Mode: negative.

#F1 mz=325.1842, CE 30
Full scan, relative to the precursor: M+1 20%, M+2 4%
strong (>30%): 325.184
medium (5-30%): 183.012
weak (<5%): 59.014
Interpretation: Tentatively Dodecylbenzenesulfonic acid, CCCCCCCCCCCCc1ccc(S(=O)(=O)O)cc1 or a related isomer (C18H30O3S, [M-H]-). Class: Benzene and substituted derivatives. A better scan would help confirm this. It comes off at 904 s.
Candidates for C18H30O3S [M-H]-, with the chance of each: 0.46 Dodecylbenzenesulfonic acid, CCCCCCCCCCCCc1ccc(S(=O)(=O)O)cc1; 0.08 4-dodecan-3-ylbenzenesulfonic acid, CCCCCCCCCC(CC)c1ccc(S(=O)(=O)O)cc1; 0.46 other
Peak formulas, by exact mass: m/z 59.014 C2H3O2-; m/z 183.012 C8H7O3S-; m/z 325.184 C18H29O3S- (precursor)

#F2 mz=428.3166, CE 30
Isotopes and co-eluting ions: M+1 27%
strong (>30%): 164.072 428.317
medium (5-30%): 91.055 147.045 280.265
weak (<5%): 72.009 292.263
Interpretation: Tentatively the lipid FA 18:1 amide of phenylalanine (C27H43NO3, [M-H]-). It comes off at 909 s.
Peak formulas, by exact mass: m/z 72.009 C2H2NO2-; m/z 91.055 C7H7-; m/z 147.045 C9H7O2-; m/z 164.072 C9H10NO2-; m/z 280.265 C18H34NO-; m/z 428.317 C27H42NO3- (precursor)

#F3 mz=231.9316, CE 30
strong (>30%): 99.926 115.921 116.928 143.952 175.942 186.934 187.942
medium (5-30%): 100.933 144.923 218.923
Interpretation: Likely inorganic or metal-containing ion. It comes off at 914 s.

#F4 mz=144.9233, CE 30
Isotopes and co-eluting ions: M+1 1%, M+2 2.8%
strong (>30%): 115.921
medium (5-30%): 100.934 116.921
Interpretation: Likely inorganic or metal-containing ion. It comes off at 915 s.

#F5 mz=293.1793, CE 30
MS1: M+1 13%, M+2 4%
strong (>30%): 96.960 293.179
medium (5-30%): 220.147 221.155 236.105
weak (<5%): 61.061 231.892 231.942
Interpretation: Likely Myristyl sulfate, CCCCCCCCCCCCCCOS(=O)(=O)O or a close isomer (C14H30O4S, [M-H]-). Class: Organic sulfuric acids and derivatives. It comes off at 915 s.
Candidates for C14H30O4S [M-H]-, with the chance of each: 0.79 Myristyl sulfate, CCCCCCCCCCCCCCOS(=O)(=O)O; 0.21 other
Peak formulas, by exact mass: m/z 96.960 HO4S-; m/z 221.155 C14H21O2-; m/z 293.179 C14H29O4S- (precursor)

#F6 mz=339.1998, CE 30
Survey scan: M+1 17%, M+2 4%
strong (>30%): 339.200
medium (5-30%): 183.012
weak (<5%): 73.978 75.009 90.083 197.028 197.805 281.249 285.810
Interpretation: Likely formula C19H32O3S ([M-H]-, ion C19H31O3S-). A better scan would help confirm this. It comes off at 915 s.
Candidates for C19H32O3S [M-H]-, with the chance of each: 0.09 4-tridecan-6-ylbenzenesulfonic acid, CCCCCCCC(CCCCC)c1ccc(S(=O)(=O)O)cc1; 0.03 4-tridecylbenzenesulfonic acid, CCCCCCCCCCCCCc1ccc(S(=O)(=O)O)cc1; 0.88 other
Peak formulas, by exact mass: m/z 75.009 C2H3O3-; m/z 183.012 C8H7O3S-; m/z 197.028 C9H9O3S-; m/z 339.200 C19H31O3S- (precursor)

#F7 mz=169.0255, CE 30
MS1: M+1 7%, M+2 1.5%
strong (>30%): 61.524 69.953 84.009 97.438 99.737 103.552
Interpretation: Composition C6H5N2O4-; not identified further. Much of the strong signal is not assigned to this ion. It comes off at 916 s.

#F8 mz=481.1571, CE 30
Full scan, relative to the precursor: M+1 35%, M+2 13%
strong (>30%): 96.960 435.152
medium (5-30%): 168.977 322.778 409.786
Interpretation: Ion formula probably C19H29O14-. It comes off at 916 s.

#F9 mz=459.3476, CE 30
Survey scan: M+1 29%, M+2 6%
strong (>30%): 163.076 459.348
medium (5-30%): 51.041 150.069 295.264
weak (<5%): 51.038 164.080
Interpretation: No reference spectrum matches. Tentative formulas, best first: C29H47O4- (score 0.73, explains 46%). If right, neutral C29H48O4, [M-H]-. Assuming C29H47O4-: main product ions: 295.264 C19H35O2-, 163.076 C10H11O2-. It comes off at 921 s.

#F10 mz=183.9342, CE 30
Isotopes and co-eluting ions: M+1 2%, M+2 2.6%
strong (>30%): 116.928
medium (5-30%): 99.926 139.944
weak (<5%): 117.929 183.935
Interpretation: Likely inorganic or metal-containing ion. It comes off at 924 s.

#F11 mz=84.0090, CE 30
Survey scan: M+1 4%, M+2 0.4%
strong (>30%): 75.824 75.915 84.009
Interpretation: Ion formula probably C3H2NO2-. May be an in-source fragment. Much of the strong signal is not assigned to this ion. It comes off at 929 s.

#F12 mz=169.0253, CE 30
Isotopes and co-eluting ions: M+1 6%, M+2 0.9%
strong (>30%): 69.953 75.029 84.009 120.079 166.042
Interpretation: Composition C6H5N2O4-; not identified further. Much of the strong signal is not assigned to this ion. It comes off at 931 s.

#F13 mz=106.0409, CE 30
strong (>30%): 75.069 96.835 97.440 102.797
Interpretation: Ion formula probably C5H4N3-. A better scan would help confirm this. Much of the strong signal is not assigned to this ion. The spectrum may be mixed. It comes off at 942 s.

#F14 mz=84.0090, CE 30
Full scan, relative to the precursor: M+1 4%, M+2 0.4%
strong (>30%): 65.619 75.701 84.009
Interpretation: Composition C3H2NO2-; not identified further. May be an in-source fragment. It comes off at 944 s.

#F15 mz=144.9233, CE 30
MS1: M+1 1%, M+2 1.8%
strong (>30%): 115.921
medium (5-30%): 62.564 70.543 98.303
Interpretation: Likely inorganic or metal-containing ion. A better scan would help confirm this. It comes off at 946 s.

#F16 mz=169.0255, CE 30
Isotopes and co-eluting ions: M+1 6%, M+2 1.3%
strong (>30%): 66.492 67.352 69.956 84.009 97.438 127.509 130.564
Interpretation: Composition C6H5N2O4-; not identified further. Much of the strong signal is not assigned to this ion. It comes off at 946 s.

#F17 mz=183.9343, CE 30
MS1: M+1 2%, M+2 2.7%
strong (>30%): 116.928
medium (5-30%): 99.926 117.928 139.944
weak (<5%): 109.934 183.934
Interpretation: Likely inorganic or metal-containing ion. It comes off at 953 s.

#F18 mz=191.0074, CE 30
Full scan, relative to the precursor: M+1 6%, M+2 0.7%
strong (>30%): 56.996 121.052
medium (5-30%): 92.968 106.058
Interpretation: Composition C6H4N2NaO4-; not identified further. This ion alone may not settle the call. Much of the strong signal is not assigned to this ion. It comes off at 954 s.

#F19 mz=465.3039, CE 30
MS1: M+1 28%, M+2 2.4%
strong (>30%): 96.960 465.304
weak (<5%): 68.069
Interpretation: Tentatively cholesterol sulfate, CC(C)CCCC(C)C1CCC2C3CC=C4CC(OS(=O)(=O)O)CCC4(C)C3CCC12C or a related isomer (C27H46O4S, [M-H]-). Class: Steroids and steroid derivatives. It comes off at 955 s.
Candidates for C27H46O4S [M-H]-, with the chance of each: 0.48 cholesterol sulfate, CC(C)CCCC(C)C1CCC2C3CC=C4CC(OS(=O)(=O)O)CCC4(C)C3CCC12C; 0.08 CC(CCC(C)(C)C)C1CCC2C3CC=C4CC(OS(=O)(=O)O)CCC4(C)C3CCC12C; 0.07 CC(C)CCCC(C)C1CC2C3CC=C4CC(OS(=O)(=O)O)CCC4(C)C3CCC2(C)C1; 0.37 other
Peak formulas, by exact mass: m/z 96.960 HO4S-; m/z 465.304 C27H45O4S- (precursor)

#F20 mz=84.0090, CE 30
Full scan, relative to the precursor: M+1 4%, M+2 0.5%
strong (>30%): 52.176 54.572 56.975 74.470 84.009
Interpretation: Ion formula probably C3H2NO2-. May be an in-source fragment. Much of the strong signal is not assigned to this ion. It comes off at 960 s.

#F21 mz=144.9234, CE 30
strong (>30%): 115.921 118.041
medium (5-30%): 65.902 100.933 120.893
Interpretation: Likely inorganic or metal-containing ion. A better scan would help confirm this. It comes off at 961 s.

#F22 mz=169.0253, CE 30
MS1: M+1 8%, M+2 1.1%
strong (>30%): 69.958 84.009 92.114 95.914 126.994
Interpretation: Composition C6H5N2O4-; not identified further. Much of the strong signal is not assigned to this ion. It comes off at 961 s.

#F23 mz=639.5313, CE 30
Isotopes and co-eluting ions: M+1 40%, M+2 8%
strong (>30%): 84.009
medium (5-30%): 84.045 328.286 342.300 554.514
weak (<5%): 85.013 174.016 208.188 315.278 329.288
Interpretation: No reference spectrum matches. Tentative formulas, best first: C37H71N2O6- (score 0.36, explains 79%). It comes off at 969 s.

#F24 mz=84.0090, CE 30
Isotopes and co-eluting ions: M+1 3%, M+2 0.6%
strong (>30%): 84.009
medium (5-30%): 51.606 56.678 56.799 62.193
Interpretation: Ion formula probably C3H2NO2-. A better scan would help confirm this. Much of the strong signal is not assigned to this ion. It comes off at 975 s.

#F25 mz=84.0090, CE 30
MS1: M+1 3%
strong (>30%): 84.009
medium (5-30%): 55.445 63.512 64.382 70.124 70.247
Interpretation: Ion formula probably C3H2NO2-. A better scan would help confirm this. Much of the strong signal is not assigned to this ion. It comes off at 990 s.

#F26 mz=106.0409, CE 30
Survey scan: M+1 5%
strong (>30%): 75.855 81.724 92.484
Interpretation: Ion formula probably C5H4N3-. A better scan would help confirm this. Much of the strong signal is not assigned to this ion. It comes off at 991 s.

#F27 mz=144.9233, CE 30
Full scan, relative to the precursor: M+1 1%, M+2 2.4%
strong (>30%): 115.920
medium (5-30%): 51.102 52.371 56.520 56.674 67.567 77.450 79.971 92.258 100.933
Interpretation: Likely inorganic or metal-containing ion. A better scan would help confirm this. It comes off at 992 s.

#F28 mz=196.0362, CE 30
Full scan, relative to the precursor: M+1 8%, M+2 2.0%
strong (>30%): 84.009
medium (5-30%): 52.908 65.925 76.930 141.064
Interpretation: Ion formula probably C7H6N3O4-. It comes off at 993 s.
Candidates for C7H7N3O4 [M-H]-, with the chance of each: 0.28 nihydrazone, CC(=O)NN=Cc1ccc([N+](=O)[O-])o1; 0.05 4-amino-2,6-dinitrotoluene, Cc1c([N+](=O)[O-])cc(N)cc1[N+](=O)[O-]; 0.67 other
Peak formulas, by exact mass: m/z 84.009 C3H2NO2-

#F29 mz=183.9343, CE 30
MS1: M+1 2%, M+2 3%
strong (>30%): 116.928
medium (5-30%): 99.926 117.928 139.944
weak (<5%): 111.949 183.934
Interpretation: Likely inorganic or metal-containing ion. It comes off at 996 s.

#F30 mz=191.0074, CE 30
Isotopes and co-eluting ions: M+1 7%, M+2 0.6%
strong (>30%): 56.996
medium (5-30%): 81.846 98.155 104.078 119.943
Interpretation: Composition C6H4N2NaO4-; not identified further. This ion alone may not settle the call. It comes off at 997 s.

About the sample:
Acquired on: Thermo Scientific Q Exactive Plus
